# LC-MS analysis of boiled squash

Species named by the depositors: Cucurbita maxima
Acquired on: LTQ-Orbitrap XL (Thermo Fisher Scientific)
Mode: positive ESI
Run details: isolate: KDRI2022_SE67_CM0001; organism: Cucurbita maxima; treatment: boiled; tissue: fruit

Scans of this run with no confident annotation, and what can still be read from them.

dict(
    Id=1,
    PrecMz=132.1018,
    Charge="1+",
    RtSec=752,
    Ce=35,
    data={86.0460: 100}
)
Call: The ion is C6H14NO2+. Some main peaks are unassigned, so the spectrum may be mixed.

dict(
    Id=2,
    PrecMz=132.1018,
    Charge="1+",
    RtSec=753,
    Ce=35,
    data={86.0598: (100, "C4H8NO+"), 87.0631: 2}
)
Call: The ion is C6H14NO2+. This scan alone may not settle the call.

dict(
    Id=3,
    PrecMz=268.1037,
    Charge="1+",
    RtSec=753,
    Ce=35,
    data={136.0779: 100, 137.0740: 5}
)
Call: The ion is C10H14N5O4+. This scan alone may not settle the call. Some main peaks are unassigned, so the spectrum may be mixed.

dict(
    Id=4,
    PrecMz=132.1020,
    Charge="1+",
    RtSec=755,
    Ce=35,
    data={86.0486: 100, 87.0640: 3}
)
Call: The ion is C6H14NO2+. Some main peaks are unassigned, so the spectrum may be mixed.

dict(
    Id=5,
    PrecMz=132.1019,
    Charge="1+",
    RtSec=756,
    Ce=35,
    data={86.0592: (100, "C4H8NO+"), 87.0491: 2}
)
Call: The ion is C6H14NO2+.

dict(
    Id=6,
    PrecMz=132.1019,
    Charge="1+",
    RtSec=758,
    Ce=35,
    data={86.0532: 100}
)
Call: Ion formula probably C6H14NO2+. This scan alone may not settle the call. Some main peaks are unassigned, so the spectrum may be mixed.

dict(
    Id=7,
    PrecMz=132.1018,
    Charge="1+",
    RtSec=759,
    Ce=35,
    data={86.0593: (100, "C4H8NO+"), 87.0769: 3}
)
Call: The ion is C6H14NO2+.

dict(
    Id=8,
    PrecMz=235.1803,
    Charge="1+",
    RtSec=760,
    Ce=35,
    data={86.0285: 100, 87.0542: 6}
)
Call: Ion formula probably C14H23N2O+. Some main peaks are unassigned, so the spectrum may be mixed.

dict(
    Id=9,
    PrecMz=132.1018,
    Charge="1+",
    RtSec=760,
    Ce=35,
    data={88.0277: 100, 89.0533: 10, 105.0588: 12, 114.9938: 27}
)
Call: Ion formula probably C6H14NO2+. Some main peaks are unassigned, so the spectrum may be mixed.

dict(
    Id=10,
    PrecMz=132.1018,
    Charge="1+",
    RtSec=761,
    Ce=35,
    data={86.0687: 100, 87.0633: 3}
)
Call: Ion formula probably C6H14NO2+. Some main peaks are unassigned, so the spectrum may be mixed.

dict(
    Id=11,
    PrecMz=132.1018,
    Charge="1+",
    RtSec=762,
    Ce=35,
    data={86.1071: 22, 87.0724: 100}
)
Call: Ion formula probably C6H14NO2+. Some main peaks are unassigned, so the spectrum may be mixed.

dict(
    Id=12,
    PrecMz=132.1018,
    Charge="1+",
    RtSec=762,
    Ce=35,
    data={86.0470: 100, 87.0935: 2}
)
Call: Ion formula probably C6H14NO2+. Some main peaks are unassigned, so the spectrum may be mixed.

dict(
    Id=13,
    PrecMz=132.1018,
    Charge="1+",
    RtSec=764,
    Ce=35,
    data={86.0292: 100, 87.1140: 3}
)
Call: Ion formula probably C6H14NO2+. This scan alone may not settle the call. Some main peaks are unassigned, so the spectrum may be mixed.

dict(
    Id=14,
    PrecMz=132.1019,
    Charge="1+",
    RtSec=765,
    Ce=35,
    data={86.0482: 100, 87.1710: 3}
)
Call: The ion is C6H14NO2+. This scan alone may not settle the call. Some main peaks are unassigned, so the spectrum may be mixed.

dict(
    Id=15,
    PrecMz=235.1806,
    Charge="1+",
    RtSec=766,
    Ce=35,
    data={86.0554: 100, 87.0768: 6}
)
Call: Ion formula probably C14H23N2O+. Some main peaks are unassigned, so the spectrum may be mixed.

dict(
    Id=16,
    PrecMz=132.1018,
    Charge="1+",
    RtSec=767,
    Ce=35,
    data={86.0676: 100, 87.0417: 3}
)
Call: Ion formula probably C6H14NO2+. Some main peaks are unassigned, so the spectrum may be mixed.

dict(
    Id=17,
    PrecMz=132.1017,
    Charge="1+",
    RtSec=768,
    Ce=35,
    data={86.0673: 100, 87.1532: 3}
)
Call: The ion is C6H14NO2+. This scan alone may not settle the call. Some main peaks are unassigned, so the spectrum may be mixed.

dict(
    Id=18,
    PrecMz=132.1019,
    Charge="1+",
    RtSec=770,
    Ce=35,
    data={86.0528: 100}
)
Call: Ion formula probably C6H14NO2+. Some main peaks are unassigned, so the spectrum may be mixed.

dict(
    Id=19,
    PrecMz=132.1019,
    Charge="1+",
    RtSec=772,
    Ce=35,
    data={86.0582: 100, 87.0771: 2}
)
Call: The ion is C6H14NO2+. Some main peaks are unassigned, so the spectrum may be mixed.

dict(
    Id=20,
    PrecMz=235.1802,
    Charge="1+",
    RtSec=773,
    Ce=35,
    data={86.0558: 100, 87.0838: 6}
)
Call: Ion formula probably C14H23N2O+. Some main peaks are unassigned, so the spectrum may be mixed.

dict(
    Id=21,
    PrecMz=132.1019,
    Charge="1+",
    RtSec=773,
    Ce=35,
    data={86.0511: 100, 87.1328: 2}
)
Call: The ion is C6H14NO2+. This scan alone may not settle the call. Some main peaks are unassigned, so the spectrum may be mixed.

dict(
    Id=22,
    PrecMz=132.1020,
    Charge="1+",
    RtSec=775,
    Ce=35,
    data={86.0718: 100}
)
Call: The ion is C6H14NO2+. This scan alone may not settle the call.

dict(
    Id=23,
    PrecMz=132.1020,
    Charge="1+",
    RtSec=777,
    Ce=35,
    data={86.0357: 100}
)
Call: Ion formula probably C6H14NO2+. This scan alone may not settle the call.

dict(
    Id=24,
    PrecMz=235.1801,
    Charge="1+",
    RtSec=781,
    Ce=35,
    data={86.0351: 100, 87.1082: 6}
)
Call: Ion formula probably C14H23N2O+. Some main peaks are unassigned, so the spectrum may be mixed.

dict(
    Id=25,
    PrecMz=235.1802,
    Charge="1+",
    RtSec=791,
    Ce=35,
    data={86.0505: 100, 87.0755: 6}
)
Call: Ion formula probably C14H23N2O+. Some main peaks are unassigned, so the spectrum may be mixed.
